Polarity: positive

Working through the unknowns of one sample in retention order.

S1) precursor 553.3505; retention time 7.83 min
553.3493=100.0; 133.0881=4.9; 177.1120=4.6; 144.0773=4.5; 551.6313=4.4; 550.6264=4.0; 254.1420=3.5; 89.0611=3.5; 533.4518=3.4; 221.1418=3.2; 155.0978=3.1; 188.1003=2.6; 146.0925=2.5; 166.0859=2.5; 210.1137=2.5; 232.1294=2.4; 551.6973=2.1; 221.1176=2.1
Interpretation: Best ion formula, uncertain: C32H50NaO6+. This scan alone may not settle the call.

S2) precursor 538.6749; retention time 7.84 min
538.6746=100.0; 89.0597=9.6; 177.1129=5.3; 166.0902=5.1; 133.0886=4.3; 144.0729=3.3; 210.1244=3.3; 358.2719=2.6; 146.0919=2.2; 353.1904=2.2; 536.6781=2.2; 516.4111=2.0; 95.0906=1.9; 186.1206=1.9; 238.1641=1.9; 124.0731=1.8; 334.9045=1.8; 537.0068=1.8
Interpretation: Low-mass fragments fit 146.0919 C5H12N3O2+, 89.0597 C4H9O2+.

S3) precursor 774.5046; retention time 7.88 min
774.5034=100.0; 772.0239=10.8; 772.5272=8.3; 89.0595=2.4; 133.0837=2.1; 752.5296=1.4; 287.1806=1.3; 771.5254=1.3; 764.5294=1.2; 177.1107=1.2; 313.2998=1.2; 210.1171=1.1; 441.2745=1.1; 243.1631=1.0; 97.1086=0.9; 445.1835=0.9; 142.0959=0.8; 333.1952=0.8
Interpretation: Low-mass fragments fit 89.0595 C4H9O2+.

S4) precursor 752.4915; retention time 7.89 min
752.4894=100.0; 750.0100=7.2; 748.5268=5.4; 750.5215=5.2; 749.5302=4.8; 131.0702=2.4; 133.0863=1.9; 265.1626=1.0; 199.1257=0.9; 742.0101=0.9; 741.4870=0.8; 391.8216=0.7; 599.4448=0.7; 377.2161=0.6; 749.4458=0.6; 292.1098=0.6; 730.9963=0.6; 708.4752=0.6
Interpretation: Low-mass fragments fit 133.0863 C6H13O3+, 131.0702 C6H11O3+.

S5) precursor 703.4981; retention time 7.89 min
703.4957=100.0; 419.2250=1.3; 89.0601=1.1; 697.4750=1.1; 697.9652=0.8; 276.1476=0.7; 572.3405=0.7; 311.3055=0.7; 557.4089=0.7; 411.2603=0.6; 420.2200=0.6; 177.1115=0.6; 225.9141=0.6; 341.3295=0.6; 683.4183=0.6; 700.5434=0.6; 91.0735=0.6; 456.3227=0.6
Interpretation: Best ion formula, uncertain: C36H72NaO11+. This scan alone may not settle the call.

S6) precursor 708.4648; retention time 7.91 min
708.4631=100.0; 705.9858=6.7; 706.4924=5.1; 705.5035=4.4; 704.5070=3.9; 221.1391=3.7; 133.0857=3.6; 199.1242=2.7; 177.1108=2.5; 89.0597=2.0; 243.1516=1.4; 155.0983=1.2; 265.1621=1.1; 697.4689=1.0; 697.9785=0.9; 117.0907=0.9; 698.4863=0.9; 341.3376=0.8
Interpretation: Low-mass fragments fit 133.0857 C6H13O3+, 117.0907 C6H13O2+, 89.0597 C4H9O2+.

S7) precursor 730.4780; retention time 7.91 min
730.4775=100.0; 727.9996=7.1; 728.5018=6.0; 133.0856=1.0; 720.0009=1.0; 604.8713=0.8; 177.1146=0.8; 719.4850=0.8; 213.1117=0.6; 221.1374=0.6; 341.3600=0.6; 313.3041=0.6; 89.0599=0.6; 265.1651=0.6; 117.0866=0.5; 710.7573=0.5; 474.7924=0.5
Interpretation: Low-mass fragments fit 133.0856 C6H13O3+, 89.0599 C4H9O2+.

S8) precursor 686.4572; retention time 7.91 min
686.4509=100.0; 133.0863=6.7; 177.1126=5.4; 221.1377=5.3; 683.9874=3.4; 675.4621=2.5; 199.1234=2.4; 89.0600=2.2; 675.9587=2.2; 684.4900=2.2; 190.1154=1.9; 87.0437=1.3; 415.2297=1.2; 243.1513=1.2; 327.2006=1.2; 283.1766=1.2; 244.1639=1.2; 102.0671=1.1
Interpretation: Low-mass fragments fit 133.0863 C6H13O3+, 89.0600 C4H9O2+, 87.0437 C4H7O2+.

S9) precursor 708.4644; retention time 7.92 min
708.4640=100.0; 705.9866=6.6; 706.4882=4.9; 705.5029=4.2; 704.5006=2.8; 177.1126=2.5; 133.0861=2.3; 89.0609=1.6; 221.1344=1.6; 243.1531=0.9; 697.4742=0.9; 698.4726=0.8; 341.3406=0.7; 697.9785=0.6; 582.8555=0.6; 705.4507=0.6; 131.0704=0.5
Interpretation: Low-mass fragments fit 133.0861 C6H13O3+, 131.0704 C6H11O3+.

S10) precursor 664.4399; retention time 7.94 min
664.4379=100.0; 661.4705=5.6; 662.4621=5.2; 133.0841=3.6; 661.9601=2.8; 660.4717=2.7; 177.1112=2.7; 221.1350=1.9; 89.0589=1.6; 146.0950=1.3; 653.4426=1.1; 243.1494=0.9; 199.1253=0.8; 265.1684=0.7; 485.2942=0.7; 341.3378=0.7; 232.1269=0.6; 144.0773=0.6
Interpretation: Low-mass fragments fit 89.0589 C4H9O2+.

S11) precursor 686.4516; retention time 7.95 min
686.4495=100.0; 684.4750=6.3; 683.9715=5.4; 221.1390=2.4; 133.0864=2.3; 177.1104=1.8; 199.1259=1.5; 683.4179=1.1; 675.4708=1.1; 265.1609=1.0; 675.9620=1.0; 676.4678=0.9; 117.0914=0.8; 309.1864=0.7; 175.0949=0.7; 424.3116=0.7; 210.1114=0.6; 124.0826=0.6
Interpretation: Low-mass fragments fit 133.0864 C6H13O3+, 117.0914 C6H13O2+.

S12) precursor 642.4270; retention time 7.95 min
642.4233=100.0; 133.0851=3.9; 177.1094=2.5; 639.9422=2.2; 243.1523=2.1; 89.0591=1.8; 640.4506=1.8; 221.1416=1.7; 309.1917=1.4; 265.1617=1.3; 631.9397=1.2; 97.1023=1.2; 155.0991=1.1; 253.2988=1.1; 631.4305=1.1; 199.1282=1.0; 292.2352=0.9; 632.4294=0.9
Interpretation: Low-mass fragments fit 89.0591 C4H9O2+.

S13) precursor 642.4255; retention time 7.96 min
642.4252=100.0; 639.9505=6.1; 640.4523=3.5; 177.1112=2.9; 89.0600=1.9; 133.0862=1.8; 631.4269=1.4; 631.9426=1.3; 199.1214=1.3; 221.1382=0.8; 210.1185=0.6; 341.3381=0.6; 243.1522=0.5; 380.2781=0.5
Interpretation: Low-mass fragments fit 133.0862 C6H13O3+, 89.0600 C4H9O2+.

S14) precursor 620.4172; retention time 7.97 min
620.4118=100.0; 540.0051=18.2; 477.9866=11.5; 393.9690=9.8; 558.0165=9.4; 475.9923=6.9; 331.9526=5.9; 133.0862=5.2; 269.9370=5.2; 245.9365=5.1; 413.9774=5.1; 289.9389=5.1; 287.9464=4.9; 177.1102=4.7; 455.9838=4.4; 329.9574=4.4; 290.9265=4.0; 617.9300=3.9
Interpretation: Low-mass fragments fit 133.0862 C6H13O3+.

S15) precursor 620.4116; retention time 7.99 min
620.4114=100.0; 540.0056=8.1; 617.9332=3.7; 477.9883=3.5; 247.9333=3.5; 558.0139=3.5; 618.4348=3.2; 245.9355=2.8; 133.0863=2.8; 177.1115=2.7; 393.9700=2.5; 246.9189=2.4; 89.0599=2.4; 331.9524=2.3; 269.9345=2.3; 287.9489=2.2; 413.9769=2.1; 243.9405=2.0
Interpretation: Low-mass fragments fit 133.0863 C6H13O3+, 89.0599 C4H9O2+.

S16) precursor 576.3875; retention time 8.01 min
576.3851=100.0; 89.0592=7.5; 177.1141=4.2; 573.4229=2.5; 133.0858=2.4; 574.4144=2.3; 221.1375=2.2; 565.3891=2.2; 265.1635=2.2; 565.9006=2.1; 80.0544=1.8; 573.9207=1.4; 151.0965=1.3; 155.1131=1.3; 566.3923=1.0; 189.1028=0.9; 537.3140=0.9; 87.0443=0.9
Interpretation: Low-mass fragments fit 133.0858 C6H13O3+, 89.0592 C4H9O2+, 87.0443 C4H7O2+.

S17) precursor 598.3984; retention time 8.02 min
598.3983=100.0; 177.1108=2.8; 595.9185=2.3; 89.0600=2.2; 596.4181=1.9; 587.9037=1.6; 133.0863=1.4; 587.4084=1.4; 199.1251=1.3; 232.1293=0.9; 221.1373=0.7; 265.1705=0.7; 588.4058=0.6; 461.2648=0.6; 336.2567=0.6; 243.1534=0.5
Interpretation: Low-mass fragments fit 133.0863 C6H13O3+, 89.0600 C4H9O2+.

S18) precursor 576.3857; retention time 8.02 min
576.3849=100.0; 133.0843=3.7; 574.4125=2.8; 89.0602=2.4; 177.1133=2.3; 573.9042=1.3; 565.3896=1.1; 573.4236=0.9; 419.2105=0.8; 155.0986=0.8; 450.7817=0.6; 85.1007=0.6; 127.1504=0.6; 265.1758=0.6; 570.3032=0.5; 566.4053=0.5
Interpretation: Low-mass fragments fit 89.0602 C4H9O2+, 85.1007 C6H13+.

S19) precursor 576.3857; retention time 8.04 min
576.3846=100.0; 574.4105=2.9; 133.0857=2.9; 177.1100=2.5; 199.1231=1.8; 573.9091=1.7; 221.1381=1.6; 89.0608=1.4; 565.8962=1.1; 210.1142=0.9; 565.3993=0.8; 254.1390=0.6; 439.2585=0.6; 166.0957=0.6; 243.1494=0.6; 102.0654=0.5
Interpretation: Low-mass fragments fit 133.0857 C6H13O3+, 102.0654 C3H8N3O+.

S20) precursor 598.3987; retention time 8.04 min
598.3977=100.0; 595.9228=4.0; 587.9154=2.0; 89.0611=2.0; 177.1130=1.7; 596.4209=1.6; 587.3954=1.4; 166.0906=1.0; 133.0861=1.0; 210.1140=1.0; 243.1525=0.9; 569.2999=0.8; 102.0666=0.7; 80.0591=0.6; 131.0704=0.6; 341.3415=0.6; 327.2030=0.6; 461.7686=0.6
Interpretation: Low-mass fragments fit 133.0861 C6H13O3+, 131.0704 C6H11O3+.

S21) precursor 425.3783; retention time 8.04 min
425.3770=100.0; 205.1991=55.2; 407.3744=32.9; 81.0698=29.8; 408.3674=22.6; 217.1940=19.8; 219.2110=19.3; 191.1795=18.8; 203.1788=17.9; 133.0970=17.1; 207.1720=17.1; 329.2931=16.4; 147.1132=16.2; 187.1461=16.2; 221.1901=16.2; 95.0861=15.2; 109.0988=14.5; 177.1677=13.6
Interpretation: Ion formula C30H49O+; adduct and structure open. Some main peaks are unassigned, so the spectrum may be mixed.

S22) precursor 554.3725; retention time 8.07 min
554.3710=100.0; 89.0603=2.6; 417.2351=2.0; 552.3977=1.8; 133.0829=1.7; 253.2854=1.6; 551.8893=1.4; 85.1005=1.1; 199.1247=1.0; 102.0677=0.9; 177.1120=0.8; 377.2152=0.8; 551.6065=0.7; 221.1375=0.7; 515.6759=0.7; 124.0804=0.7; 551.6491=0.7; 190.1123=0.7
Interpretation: Low-mass fragments fit 89.0603 C4H9O2+, 85.1005 C6H13+.

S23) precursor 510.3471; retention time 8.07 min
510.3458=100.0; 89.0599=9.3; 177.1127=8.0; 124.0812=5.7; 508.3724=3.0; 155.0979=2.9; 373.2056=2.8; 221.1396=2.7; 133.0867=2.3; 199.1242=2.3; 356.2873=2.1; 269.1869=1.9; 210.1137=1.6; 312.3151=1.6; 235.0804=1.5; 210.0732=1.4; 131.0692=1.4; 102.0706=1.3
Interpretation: Best ion formula, uncertain: C25H54NO5P2+. This scan alone may not settle the call.

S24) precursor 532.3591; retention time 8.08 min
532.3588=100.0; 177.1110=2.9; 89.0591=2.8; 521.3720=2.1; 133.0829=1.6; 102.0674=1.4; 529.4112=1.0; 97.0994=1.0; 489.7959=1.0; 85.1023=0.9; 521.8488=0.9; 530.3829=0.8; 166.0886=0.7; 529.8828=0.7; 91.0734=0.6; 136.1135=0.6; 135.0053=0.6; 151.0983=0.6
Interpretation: Low-mass fragments fit 89.0591 C4H9O2+.

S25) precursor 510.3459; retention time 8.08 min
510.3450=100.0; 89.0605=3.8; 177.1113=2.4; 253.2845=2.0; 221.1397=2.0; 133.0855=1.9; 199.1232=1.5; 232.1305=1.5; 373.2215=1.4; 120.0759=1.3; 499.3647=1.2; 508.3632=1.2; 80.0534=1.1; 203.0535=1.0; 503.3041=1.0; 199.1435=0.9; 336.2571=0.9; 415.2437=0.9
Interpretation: Best ion formula, uncertain: C25H54NO5P2+. This scan alone may not settle the call.
